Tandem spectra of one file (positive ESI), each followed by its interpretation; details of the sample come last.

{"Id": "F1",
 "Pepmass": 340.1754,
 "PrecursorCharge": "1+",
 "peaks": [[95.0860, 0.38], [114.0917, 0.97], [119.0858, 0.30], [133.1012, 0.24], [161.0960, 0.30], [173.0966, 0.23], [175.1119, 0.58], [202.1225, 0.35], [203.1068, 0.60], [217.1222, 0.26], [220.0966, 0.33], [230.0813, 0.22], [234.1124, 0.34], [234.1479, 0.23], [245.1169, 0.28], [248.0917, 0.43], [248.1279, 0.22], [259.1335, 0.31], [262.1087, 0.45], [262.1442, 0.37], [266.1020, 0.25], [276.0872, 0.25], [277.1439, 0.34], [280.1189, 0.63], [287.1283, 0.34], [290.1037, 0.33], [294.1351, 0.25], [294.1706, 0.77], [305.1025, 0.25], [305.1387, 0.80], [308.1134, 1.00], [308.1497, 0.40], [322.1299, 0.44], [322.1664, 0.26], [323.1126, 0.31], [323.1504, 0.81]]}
Precursor loses NH3 to 323.1504, CH4O to 308.1497, H2O + NH3 to 305.1387, CH2O2 to 294.1706. By mass alone: 133.1012 C10H13+, 119.0858 C9H11+, 114.0917 C6H12NO+, 95.0860 C7H11+. Eluted at 5.2 min.

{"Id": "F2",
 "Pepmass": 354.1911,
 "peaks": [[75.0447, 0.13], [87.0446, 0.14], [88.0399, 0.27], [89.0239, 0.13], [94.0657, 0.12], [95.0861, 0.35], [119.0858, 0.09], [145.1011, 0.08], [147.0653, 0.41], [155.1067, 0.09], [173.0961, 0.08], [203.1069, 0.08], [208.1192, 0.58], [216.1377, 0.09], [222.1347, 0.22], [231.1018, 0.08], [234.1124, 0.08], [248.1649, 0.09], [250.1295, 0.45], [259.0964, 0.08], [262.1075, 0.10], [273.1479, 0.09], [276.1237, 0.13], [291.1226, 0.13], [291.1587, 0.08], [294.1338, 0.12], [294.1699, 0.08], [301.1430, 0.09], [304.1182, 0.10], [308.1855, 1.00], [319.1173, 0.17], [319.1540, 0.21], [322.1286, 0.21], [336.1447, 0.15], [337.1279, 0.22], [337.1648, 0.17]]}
Composition C18H28NO6+; not identified further. (p = 0.99). Eluted at 5.2 min.
Annotated peaks: 75.0447 C3H7O2+; 87.0446 C4H7O2+; 88.0399 C3H6NO2+; 89.0239 C3H5O3+; 94.0657 C6H8N+; 95.0861 C7H11+; 119.0858 C9H11+; 145.1011 C11H13+; 147.0653 C6H11O4+; 155.1067 C9H15O2+; 173.0961 C12H13O+; 203.1069 C13H15O2+; 208.1192 C8H18NO5+; 222.1347 C9H20NO5+; 234.1124 C13H16NO3+; 248.1649 C15H22NO2+; 250.1295 C10H20NO6+; 276.1237 C15H18NO4+; 294.1338 C15H20NO5+; 319.1540 C18H23O5+; 337.1648 C18H25O6+

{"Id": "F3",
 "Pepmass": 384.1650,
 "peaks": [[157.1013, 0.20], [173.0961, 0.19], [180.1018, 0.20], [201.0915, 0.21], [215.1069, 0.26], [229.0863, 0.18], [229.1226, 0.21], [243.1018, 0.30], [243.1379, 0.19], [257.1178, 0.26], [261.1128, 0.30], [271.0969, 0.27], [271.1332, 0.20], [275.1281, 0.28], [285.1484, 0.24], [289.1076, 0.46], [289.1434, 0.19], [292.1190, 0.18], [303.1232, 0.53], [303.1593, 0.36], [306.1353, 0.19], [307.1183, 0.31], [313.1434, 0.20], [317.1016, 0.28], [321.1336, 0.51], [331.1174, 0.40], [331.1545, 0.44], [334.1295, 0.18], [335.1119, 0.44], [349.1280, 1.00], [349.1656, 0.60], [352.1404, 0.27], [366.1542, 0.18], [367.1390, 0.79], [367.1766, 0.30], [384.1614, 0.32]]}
Composition C18H26NO8+; not identified further. (p = 1.00). Eluted at 5.1 min.
Annotated peaks: 157.1013 C12H13+; 173.0961 C12H13O+; 180.1018 C10H14NO2+; 201.0915 C13H13O2+; 215.1069 C14H15O2+; 229.1226 C15H17O2+; 243.1018 C15H15O3+; 243.1379 C16H19O2+; 257.1178 C16H17O3+; 261.1128 C15H17O4+; 271.0969 C16H15O4+; 271.1332 C17H19O3+; 275.1281 C16H19O4+; 289.1076 C16H17O5+; 289.1434 C17H21O4+; 292.1190 C15H18NO5+; 303.1232 C17H19O5+; 306.1353 C16H20NO5+; 307.1183 C16H19O6+; 321.1336 C17H21O6+; 334.1295 C17H20NO6+; 352.1404 C17H22NO7+; 367.1390 C18H23O8+

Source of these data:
Source given for the study: environmental samples
Mass spectrometer: Q Exactive
Preparation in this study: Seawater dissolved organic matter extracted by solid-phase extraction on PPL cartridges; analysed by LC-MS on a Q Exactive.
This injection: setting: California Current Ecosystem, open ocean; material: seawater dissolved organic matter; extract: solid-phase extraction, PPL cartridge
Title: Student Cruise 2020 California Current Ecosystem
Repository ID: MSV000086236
